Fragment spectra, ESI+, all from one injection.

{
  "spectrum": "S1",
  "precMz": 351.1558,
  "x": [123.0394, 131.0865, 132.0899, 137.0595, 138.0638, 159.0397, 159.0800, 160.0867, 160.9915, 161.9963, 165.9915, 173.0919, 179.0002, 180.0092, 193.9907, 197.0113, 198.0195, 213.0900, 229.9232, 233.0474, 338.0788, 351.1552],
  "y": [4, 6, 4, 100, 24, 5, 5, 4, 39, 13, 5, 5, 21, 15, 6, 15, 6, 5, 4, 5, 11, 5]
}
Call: Ion C20H24NaO4+, likely [M+Na]+ of C20H24O4; structure open. RT = 252 s

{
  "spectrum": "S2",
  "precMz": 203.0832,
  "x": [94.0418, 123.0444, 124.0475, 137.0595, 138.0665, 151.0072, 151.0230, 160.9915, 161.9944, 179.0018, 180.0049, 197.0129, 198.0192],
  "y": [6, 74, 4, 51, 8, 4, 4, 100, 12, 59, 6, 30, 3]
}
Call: By mass alone: 123.0444 C7H7O2+. Formula: undetermined. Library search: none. RT = 264 s

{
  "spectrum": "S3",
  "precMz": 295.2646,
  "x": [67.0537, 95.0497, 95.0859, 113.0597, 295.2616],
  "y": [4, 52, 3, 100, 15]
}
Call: Ion C19H35O2+, likely [M+H]+ of C19H34O2; structure open. RT = 362 s.
Ranked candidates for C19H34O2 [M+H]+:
- tridecyl (2E,4E)-hexa-2,4-dienoate, CC=CC=CC(=O)OCCCCCCCCCCCCC: 0.45
- tridecyl cyclopent-2-ene-1-carboxylate, CCCCCCCCCCCCCOC(=O)C1C=CCC1: 0.07
- tridecyl (E)-3-cyclopropylprop-2-enoate, CCCCCCCCCCCCCOC(=O)C=CC1CC1: 0.06
- none of these: 0.42
Peak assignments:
- 95.0497 C6H7O+
- 113.0597 C6H9O2+
- 295.2616 C19H35O2+ precursor

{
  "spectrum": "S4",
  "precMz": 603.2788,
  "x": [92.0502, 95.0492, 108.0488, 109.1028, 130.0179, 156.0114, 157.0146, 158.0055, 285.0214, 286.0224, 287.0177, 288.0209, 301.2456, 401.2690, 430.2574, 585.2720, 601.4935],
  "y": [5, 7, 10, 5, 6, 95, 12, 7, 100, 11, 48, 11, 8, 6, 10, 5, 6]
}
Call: By mass alone: 95.0492 C6H7O+, 92.0502 C6H6N+. Formula: undetermined. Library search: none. RT = 384 s

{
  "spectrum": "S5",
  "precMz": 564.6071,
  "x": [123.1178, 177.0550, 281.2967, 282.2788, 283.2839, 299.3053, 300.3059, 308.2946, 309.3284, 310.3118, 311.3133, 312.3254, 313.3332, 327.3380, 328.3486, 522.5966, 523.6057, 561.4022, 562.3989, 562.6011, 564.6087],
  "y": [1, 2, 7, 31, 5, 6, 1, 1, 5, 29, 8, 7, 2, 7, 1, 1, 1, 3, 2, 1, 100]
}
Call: Tentative formulas, best first: C38H78NO+, score 0.19. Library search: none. RT = 572 s
